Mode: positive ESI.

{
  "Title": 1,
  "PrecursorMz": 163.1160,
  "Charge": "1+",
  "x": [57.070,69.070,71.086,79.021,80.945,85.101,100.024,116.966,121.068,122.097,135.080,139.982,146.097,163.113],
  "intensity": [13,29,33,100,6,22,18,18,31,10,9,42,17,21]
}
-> Likely formula C8H18OS ([M+H]+, ion C8H19OS+). (p = 0.90). Elutes at 2.6 min.
Peaks: 57.070 = C4H9+ | 69.070 = C5H9+ | 71.086 = C5H11+ | 79.021 = C2H7OS+ | 85.101 = C6H13+ | 121.068 = C5H13OS+ | 163.113 = C8H19OS+ precursor

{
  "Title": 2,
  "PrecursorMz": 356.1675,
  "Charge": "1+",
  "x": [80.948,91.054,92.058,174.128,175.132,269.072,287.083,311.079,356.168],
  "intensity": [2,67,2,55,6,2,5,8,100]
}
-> Fragments with one fitting formula: 174.128 C12H16N+, 91.054 C7H7+. Often a marker: 91.054 (benzyl or tropylium); isomers are possible. Elutes at 2.6 min.

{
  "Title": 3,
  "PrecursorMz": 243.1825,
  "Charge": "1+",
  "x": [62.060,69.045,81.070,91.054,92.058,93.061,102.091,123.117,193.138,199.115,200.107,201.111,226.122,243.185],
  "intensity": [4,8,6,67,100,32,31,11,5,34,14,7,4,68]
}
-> Fragments with one fitting formula: 123.117 C9H15+, 91.054 C7H7+, 81.070 C6H9+, 69.045 C3H5N2+. Often a marker: 91.054 (benzyl or tropylium); isomers are possible. Elutes at 2.6 min.

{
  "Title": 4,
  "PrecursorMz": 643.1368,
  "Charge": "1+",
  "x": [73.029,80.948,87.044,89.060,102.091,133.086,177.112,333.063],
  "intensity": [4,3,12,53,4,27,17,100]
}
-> Fragments with one fitting formula: 89.060 C4H9O2+, 87.044 C4H7O2+. Often a marker: 89.060 (polyethylene glycol unit); isomers are possible. Elutes at 2.6 min.

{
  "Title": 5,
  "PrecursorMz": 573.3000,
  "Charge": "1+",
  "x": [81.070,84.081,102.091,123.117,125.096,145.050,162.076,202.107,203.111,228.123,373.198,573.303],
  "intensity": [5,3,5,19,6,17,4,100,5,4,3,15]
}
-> Fragments with one fitting formula: 123.117 C9H15+, 81.070 C6H9+. Elutes at 2.6 min.

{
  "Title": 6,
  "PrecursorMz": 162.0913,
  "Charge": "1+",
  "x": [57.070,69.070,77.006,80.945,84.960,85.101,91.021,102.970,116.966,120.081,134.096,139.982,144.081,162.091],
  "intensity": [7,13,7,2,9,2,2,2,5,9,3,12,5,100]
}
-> Likely formula C10H11NO ([M+H]+, ion C10H12NO+). Elutes at 2.6 min.

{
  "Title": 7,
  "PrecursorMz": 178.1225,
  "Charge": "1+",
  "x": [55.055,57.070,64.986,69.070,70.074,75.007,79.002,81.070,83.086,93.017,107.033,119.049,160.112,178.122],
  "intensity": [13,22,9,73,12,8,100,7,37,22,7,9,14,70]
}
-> Likely formula C11H15NO ([M+H]+, ion C11H16NO+). (p = 0.83). Elutes at 2.6 min.
Peaks: 55.055 = C4H7+ | 57.070 = C4H9+ | 69.070 = C5H9+ | 81.070 = C6H9+ | 83.086 = C6H11+ | 119.049 = C8H7O+ | 160.112 = C11H14N+ | 178.122 = C11H16NO+ precursor

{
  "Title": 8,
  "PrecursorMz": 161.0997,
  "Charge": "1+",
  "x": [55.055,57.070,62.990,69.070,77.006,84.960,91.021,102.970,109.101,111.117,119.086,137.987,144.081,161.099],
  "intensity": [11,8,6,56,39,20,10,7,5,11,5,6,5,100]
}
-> Likely formula C8H16OS ([M+H]+, ion C8H17OS+). (p = 0.81). Elutes at 2.7 min.
Possible structures for C8H16OS [M+H]+ (probability): 1-sulfinyloctane, CCCCCCCC=S=O 0.22 | 3-butyl-1-oxido-2,3,4,5-tetrahydrothiophen-1-ium, CCCCC1CC[S+]([O-])C1 0.04 | 2,4,6-trimethylthiane 1-oxide, CC1CC(C)S(=O)C(C)C1 0.04 | not listed 0.70
Peaks: 55.055 = C4H7+ | 57.070 = C4H9+ | 62.990 = CH3OS+ | 69.070 = C5H9+ | 77.006 = C2H5OS+ | 91.021 = C3H7OS+ | 109.101 = C8H13+ | 111.117 = C8H15+ | 161.099 = C8H17OS+ precursor

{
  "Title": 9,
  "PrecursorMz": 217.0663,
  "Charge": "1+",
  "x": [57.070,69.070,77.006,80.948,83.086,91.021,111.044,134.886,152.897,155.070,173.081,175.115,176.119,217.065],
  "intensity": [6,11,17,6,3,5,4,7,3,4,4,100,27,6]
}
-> Fragments with one fitting formula: 69.070 C5H9+, 57.070 C4H9+. Elutes at 2.7 min.

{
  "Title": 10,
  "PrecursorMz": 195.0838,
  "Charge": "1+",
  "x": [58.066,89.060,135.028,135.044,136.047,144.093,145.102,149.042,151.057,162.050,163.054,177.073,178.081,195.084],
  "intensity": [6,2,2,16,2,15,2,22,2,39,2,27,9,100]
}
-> Likely formula C11H14OS ([M+H]+, ion C11H15OS+). (p = 0.87). Elutes at 2.7 min.
Peaks: 144.093 = C11H12+• | 145.102 = C11H13+ | 149.042 = C9H9S+ | 151.057 = C9H11S+ | 162.050 = C10H10S+• | 177.073 = C11H13S+ | 178.081 = C11H14S+• | 195.084 = C11H15OS+ precursor

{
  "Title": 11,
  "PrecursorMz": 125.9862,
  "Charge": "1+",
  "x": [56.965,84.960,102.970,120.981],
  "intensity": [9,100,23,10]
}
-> Reads as calcium adduct ion (CaC3H4NO2+). (p = 0.65). Elutes at 2.7 min.

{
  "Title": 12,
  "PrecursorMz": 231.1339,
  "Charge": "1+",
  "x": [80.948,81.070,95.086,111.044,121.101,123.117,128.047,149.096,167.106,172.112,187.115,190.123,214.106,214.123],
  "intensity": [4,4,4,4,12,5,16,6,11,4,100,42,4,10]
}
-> Best ion formula, uncertain: C10H19N2O4+. The call may need more than this one scan. Elutes at 2.7 min.

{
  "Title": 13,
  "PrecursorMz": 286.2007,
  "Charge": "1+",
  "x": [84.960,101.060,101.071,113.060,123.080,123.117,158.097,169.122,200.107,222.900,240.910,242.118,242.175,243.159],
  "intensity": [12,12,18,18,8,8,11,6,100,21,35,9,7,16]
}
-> Best ion formula, uncertain: C15H28NO4+. A better scan would help confirm this. Much of the strong signal is not assigned to this ion. Elutes at 2.7 min.

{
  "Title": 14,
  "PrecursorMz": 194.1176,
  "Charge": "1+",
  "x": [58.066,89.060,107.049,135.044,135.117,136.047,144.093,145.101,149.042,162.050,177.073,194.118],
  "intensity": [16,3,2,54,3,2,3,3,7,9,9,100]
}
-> Likely formula C11H16NO2 ([M]+, ion C11H16NO2+). (p = 0.84). Elutes at 2.7 min.
Possible structures for C11H16NO2 [M]+ (probability): (4-carboxyphenyl)methyl-trimethylazanium, C[N+](C)(C)Cc1ccc(C(=O)O)cc1 0.57 | (3-carboxyphenyl)methyl-trimethylazanium, C[N+](C)(C)Cc1cccc(C(=O)O)c1 0.06 | not listed 0.37
Peaks: 58.066 = C3H8N+ | 135.044 = C8H7O2+ | 135.117 = C10H15+ | 194.118 = C11H16NO2+ precursor

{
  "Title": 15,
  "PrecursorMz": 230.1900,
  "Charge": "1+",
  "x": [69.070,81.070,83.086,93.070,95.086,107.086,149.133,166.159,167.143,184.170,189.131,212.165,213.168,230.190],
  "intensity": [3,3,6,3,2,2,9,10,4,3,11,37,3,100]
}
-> Best ion formula, uncertain: C16H24N+. This ion alone may not settle the call. Elutes at 2.8 min.

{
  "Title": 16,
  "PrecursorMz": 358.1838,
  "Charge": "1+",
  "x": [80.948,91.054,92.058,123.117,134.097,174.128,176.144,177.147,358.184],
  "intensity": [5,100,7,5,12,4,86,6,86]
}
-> Best ion formula, uncertain: C15H29NNaO7+. This ion alone may not settle the call. (p = 0.58). Elutes at 2.8 min.
Peaks: 91.054 = C7H7+ | 123.117 = C9H15+ | 134.097 = C9H12N+ | 176.144 = C12H18N+ | 358.184 = C15H29NNaO7+ precursor

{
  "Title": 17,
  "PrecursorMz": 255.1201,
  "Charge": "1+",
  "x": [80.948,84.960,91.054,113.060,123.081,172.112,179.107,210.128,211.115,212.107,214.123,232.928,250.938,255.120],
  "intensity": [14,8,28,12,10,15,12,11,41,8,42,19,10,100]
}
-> Best ion formula, uncertain: C11H20NaO5+. This ion alone may not settle the call. Elutes at 2.8 min.

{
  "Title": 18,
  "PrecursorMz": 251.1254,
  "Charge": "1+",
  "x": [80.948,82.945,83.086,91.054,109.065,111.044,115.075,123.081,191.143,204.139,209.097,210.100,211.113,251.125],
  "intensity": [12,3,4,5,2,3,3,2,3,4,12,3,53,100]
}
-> Best ion formula, uncertain: C12H20NaO4+. A better scan would help confirm this. Elutes at 2.8 min.

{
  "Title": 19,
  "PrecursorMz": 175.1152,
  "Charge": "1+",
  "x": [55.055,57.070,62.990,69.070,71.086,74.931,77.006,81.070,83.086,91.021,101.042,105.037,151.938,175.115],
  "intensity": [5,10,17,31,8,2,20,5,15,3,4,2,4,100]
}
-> Likely formula C9H18OS ([M+H]+, ion C9H19OS+). (p = 0.78). Elutes at 2.8 min.
Peaks: 55.055 = C4H7+ | 57.070 = C4H9+ | 62.990 = CH3OS+ | 69.070 = C5H9+ | 71.086 = C5H11+ | 77.006 = C2H5OS+ | 81.070 = C6H9+ | 83.086 = C6H11+ | 91.021 = C3H7OS+ | 101.042 = C5H9S+ | 105.037 = C4H9OS+ | 175.115 = C9H19OS+ precursor

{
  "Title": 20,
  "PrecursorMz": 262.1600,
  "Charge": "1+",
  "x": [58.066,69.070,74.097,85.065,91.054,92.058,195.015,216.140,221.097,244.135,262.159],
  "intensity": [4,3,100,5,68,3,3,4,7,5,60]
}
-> Candidate ion formulas, none certain: C19H20N+ (score 0.74, explains 52%). If C19H20N+: fragment formulas: 91.054 C7H7+, 74.097 C4H12N+. Elutes at 2.8 min.

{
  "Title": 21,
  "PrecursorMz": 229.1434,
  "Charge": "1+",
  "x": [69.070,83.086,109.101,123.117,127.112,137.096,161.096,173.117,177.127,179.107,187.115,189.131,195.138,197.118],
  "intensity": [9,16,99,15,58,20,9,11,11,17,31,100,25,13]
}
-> Likely formula C12H20O4 ([M+H]+, ion C12H21O4+). Class: Keto acids and derivatives. (p = 0.91). Elutes at 2.8 min.
Peaks: 69.070 = C5H9+ | 83.086 = C6H11+ | 109.101 = C8H13+ | 123.117 = C9H15+ | 127.112 = C8H15O+ | 137.096 = C9H13O+ | 161.096 = C11H13O+ | 173.117 = C9H17O3+ | 179.107 = C11H15O2+ | 197.118 = C11H17O3+

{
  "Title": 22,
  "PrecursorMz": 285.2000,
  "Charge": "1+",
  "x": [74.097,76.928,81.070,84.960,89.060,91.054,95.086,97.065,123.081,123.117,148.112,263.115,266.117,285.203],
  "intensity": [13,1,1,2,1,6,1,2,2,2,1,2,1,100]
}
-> Candidate ion formulas, none certain: C15H29N2OS+ (score 0.19, explains 62%). Fragments with one fitting formula: 123.117 C9H15+, 123.081 C8H11O+, 95.086 C7H11+, 81.070 C6H9+, 74.097 C4H12N+. Elutes at 2.8 min.

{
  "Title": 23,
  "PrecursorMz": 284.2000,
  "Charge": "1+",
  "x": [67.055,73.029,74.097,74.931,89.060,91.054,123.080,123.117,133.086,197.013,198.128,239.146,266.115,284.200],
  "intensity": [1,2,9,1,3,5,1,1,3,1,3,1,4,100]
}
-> Likely formula C19H25NO ([M+H]+, ion C19H26NO+). A better scan would help confirm this. (p = 0.75). Elutes at 2.8 min.
Possible structures for C19H25NO [M+H]+ (probability): CC1=CC(C)(C)N=C2CC3(C)CC(=O)C(C(C)C)=CC3=C12 0.08 | CC1=CC(C)(C)N=C2CC3(C)CC(=O)C(C(C)C)=C3C=C12 0.04 | CC1=CC(C)(C)N=C2CC3(C(C)C)CC(=O)C(C)=C3C=C12 0.04 | not listed 0.84
Peaks: 67.055 = C5H7+ | 74.097 = C4H12N+ | 91.054 = C7H7+ | 123.080 = C8H11O+ | 123.117 = C9H15+ | 198.128 = C14H16N+ | 284.200 = C19H26NO+ precursor

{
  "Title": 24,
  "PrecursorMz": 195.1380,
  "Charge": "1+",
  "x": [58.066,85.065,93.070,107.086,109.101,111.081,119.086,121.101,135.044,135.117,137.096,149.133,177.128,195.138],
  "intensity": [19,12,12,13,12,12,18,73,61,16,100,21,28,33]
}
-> The ion is C12H19O2+. A better scan would help confirm this. (p = 0.98). Elutes at 2.8 min.
Peaks: 85.065 = C5H9O+ | 93.070 = C7H9+ | 107.086 = C8H11+ | 109.101 = C8H13+ | 111.081 = C7H11O+ | 119.086 = C9H11+ | 121.101 = C9H13+ | 135.117 = C10H15+ | 137.096 = C9H13O+ | 149.133 = C11H17+ | 177.128 = C12H17O+ | 195.138 = C12H19O2+ precursor

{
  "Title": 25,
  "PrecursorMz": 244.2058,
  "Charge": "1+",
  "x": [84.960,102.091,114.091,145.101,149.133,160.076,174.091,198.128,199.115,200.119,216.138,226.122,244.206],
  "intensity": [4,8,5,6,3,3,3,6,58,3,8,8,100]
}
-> The ion is C17H26N+. A better scan would help confirm this. Elutes at 2.8 min.

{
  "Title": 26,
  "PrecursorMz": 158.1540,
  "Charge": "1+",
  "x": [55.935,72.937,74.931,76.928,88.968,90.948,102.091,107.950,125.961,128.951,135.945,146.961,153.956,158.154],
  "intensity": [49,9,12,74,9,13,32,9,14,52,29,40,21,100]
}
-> Best ion formula, uncertain: C9H20NO+. Much of the strong signal is not assigned to this ion. Elutes at 2.8 min.

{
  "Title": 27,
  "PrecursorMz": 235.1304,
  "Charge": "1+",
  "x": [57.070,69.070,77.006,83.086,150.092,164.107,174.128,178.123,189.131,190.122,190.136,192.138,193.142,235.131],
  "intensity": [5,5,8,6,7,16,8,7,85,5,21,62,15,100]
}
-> The ion is C12H20NaO3+. This ion alone may not settle the call. Much of the strong signal is not assigned to this ion. Elutes at 2.9 min.

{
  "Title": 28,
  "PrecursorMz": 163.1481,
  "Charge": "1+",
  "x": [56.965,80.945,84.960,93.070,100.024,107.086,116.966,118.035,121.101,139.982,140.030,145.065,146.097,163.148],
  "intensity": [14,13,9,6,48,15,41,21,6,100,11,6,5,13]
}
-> The ion is C12H19+. A better scan would help confirm this. Much of the strong signal is not assigned to this ion. Elutes at 2.9 min.

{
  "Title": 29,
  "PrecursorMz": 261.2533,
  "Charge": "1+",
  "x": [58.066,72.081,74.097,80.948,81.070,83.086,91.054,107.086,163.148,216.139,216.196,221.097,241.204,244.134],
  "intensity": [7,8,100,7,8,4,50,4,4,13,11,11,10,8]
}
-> Candidate ion formulas, none certain: C14H33N2O2+ (score 0.09, explains 62%). Mass differences fit C2H7N to 216.196. Fragments with one fitting formula: 74.097 C4H12N+, 72.081 C4H10N+, 58.066 C3H8N+. Elutes at 2.9 min.

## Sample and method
Source given for the study: environmental samples
Mass spectrometer: Q Exactive
Preparation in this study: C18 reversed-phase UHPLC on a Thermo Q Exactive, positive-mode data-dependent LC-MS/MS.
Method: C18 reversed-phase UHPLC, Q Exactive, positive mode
Project: EMP 500 Metabolomics
MassIVE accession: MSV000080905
